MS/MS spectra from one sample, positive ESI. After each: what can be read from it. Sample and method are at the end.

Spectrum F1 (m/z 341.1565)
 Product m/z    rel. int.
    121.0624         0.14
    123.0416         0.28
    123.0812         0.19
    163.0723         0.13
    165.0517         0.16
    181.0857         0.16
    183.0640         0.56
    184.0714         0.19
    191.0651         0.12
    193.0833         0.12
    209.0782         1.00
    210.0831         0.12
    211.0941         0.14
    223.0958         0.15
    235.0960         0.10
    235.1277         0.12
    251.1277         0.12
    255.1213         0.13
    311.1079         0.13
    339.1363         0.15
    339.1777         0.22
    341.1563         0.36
Unknown. RT = 727 s

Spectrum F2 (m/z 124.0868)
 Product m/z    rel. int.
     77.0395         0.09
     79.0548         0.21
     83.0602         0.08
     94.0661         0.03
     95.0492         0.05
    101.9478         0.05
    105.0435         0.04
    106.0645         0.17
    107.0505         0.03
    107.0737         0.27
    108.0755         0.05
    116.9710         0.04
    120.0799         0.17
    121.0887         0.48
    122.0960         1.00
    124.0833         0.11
Tentative composition C6H10N3+. The call may need more than this one scan. Some main peaks are unassigned, so the spectrum may be mixed. RT = 731 s

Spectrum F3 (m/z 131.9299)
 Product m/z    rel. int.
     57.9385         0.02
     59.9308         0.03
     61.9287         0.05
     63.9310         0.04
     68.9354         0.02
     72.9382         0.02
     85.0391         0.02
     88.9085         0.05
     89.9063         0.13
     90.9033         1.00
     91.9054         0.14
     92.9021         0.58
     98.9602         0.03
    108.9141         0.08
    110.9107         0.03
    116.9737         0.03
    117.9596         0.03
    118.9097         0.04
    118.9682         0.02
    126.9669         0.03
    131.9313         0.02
Likely inorganic or metal-containing ion. (p = 0.80). RT = 733 s

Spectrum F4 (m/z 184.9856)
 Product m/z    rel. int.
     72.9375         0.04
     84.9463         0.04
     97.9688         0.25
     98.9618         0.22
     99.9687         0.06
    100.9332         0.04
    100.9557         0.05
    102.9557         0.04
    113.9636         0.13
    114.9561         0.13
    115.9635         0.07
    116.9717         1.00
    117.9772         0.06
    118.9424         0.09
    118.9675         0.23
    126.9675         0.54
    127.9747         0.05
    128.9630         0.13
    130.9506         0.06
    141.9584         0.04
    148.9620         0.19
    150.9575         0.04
Likely inorganic or metal-containing ion. (p = 0.80). RT = 733 s

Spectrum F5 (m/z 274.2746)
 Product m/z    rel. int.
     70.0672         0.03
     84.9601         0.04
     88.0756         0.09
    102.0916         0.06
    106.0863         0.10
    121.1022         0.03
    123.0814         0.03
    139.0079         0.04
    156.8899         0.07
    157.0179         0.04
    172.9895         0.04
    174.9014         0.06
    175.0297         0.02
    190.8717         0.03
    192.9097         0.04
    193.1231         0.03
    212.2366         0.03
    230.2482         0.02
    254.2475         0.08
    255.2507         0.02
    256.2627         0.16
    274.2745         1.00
Tentative composition C16H36NO2+. RT = 734 s

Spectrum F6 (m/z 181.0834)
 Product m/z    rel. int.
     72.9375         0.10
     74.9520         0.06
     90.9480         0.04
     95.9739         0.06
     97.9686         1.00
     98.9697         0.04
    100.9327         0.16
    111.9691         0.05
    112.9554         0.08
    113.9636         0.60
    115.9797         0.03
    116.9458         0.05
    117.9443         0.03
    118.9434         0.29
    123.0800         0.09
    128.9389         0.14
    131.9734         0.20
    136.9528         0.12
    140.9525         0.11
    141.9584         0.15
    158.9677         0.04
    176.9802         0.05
Likely inorganic or metal-containing ion. (p = 0.80). RT = 740 s

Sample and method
MS platform: maXis
Preparation in this study: Plasma extracted with methanol, resuspended in 50% methanol; RP-HPLC C18 column, LC-MS/MS on maXis.
Run type: standard
Material: standard mix
Method: RP-HPLC C18, LC-MS/MS, maXis
Title: HE test - plasma - untargeted MS
Accession: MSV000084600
